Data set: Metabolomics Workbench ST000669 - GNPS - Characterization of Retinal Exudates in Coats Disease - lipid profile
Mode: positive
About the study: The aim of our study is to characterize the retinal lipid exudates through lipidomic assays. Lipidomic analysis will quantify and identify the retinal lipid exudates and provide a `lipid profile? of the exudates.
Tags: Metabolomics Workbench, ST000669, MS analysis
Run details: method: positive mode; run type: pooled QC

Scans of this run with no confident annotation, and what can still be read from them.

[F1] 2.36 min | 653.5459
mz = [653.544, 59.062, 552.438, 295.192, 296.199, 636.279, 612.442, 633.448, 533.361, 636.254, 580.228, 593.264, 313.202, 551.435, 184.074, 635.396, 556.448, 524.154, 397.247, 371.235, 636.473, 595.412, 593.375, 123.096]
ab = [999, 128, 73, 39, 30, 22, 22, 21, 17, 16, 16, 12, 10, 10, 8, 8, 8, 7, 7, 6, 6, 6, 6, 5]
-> Ion formula C38H73N2O6+; adduct and structure open. This ion alone may not settle the call.

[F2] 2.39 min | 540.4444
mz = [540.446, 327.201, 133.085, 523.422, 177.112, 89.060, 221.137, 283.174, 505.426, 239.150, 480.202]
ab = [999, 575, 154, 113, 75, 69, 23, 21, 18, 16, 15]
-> C28H62NO8+; most likely C28H58O8 as [M+NH4]+. No structure assigned.
Fragment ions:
  540.446: C28H62NO8+ precursor
  523.422: C28H59O8+ (NH3 lost)
  327.201: C14H31O8+
Possible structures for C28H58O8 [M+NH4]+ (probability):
  CCCCCCCCCCCCCCOCCOCCOCCOCCOCCOCCOCCO, p=26%
  CCCCCCCCCCCCC(C)OCCOCCOCCOCCOCCOCCOCCO (in silico), p=6%
  not listed, p=68%

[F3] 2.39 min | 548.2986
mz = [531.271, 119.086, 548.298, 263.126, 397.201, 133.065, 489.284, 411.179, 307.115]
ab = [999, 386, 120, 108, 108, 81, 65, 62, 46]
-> C33H42NO6+; most likely C33H38O6 as [M+NH4]+. No structure assigned.
Fragment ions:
  548.298: C33H42NO6+ precursor
  531.271: C33H39O6+ (NH3 lost)
  411.179: C24H27O6+
  397.201: C24H29O5+
  307.115: C16H19O6+
  263.126: C15H19O4+
  133.065: C9H9O+
  119.086: C9H11+

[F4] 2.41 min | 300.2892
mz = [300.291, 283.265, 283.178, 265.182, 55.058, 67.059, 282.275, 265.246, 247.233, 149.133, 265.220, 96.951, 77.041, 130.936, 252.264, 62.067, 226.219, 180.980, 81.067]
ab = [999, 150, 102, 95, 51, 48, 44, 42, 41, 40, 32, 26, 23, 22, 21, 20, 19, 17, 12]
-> Ion formula C18H38NO2+; adduct and structure open.

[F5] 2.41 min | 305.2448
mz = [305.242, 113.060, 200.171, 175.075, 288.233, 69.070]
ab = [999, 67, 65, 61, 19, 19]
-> Ion formula C18H34NaO2+; adduct and structure open. This ion alone may not settle the call.

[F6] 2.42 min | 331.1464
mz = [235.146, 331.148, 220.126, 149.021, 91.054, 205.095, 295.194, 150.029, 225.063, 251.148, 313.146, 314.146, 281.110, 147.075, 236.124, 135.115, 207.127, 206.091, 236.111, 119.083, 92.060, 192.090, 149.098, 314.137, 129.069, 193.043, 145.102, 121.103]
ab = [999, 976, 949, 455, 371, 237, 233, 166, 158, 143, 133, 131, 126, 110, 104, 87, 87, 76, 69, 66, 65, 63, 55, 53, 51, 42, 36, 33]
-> Low-mass fragments fit 150.029 C6H4N3O2+, 129.069 C10H9+, 91.054 C7H7+.

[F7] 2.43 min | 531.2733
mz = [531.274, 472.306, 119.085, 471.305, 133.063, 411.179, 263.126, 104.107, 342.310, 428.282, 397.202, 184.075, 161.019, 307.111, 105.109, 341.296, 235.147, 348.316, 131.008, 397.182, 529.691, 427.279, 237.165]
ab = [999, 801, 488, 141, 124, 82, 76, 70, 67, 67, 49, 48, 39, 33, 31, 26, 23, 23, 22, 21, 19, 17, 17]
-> Ion formula probably C33H39O6+. This ion alone may not settle the call.

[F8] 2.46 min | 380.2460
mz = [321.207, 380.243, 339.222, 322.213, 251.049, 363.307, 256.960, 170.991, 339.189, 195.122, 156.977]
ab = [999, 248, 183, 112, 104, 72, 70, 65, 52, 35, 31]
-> Candidate ion formulas, none certain: C18H38NO5S+ 0.11.

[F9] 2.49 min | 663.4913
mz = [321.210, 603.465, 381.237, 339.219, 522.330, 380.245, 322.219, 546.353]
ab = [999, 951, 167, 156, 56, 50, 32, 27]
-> Candidate ion formulas, none certain: C38H67N2O7+ 0.15.

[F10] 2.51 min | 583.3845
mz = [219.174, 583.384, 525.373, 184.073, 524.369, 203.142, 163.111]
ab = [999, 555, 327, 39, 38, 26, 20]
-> Ion formula probably C33H51N4O5+.
Fragment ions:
  583.384: C33H51N4O5+ precursor
  219.174: C15H23O+
Possible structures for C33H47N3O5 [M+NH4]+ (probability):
  CC(C)(C)c1cc(Cn2c(=O)[nH]c(=O)n(Cc3cc(C(C)(C)C)c(O)c(C(C)(C)C)c3)c2=O)cc(C(C)(C)C)c1O, p=46%
  not listed, p=54%

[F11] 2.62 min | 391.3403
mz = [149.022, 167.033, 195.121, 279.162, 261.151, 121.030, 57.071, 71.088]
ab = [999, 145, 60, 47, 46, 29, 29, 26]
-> Ion formula C22H47O5+; adduct and structure open. This ion alone may not settle the call.

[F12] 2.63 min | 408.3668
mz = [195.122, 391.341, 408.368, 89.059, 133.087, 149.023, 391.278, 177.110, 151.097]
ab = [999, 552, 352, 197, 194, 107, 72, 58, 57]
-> [M+NH4]+ of C22H46O5; a weak lead is 2-[2-[2-(2-tetradecoxyethoxy)ethoxy]ethoxy]ethanol, CCCCCCCCCCCCCCOCCOCCOCCOCCO or something close to it. Class: Organooxygen compounds.
Fragment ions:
  408.368: C22H50NO5+ precursor
  391.341: C22H47O5+ (NH3 lost)
  195.122: C8H19O5+
  151.097: C6H15O4+
Possible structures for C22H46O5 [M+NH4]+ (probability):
  2-[2-[2-(2-tetradecoxyethoxy)ethoxy]ethoxy]ethanol, CCCCCCCCCCCCCCOCCOCCOCCOCCO, p=51%
  not listed, p=49%

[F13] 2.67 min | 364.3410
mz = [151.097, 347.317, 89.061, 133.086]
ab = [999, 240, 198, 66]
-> Likely 2-[2-(2-tetradecoxyethoxy)ethoxy]ethanol, CCCCCCCCCCCCCCOCCOCCOCCO or a close isomer (C20H42O4, [M+NH4]+). Class: Organooxygen compounds.
Fragment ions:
  347.317: C20H43O4+ (NH3 lost)
  151.097: C6H15O4+
Possible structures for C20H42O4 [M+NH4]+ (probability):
  2-[2-(2-tetradecoxyethoxy)ethoxy]ethanol, CCCCCCCCCCCCCCOCCOCCOCCO, p=72%
  not listed, p=28%

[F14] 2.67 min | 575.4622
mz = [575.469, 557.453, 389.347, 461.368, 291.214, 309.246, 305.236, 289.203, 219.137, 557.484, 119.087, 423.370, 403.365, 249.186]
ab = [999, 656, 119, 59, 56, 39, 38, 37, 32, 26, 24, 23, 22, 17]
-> Precursor loses H2O to 557.453. Candidate ion formulas, none certain: C31H63N2O7+ 0.53. The first would be C31H62N2O7 as [M+H]+. Assuming C31H63N2O7+: fragments: 557.453 C31H61N2O6+, 291.214 C15H31O5+, 219.137 C14H19O2+.

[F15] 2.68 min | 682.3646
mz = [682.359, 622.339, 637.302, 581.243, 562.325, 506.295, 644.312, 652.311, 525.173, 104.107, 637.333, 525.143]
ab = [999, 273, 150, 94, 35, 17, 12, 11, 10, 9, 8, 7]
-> Candidate ion formulas, none certain: C31H56NO15+ 0.26.
